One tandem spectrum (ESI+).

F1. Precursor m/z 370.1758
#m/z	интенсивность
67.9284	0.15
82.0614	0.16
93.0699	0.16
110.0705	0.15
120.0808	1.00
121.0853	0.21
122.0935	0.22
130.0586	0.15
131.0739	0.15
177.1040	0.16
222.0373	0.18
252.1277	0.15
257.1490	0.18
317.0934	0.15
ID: Best ion formula, uncertain: C20H24N3O4+. tR 236 s.

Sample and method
Species: Mus musculus
Instrument: maXis
Genotype: specific pathogen free
Method: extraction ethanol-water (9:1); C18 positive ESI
Sex: female
Health: healthy
Extract: ethanol-water (9:1)
Project: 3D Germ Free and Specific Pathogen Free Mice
Keywords: mouse
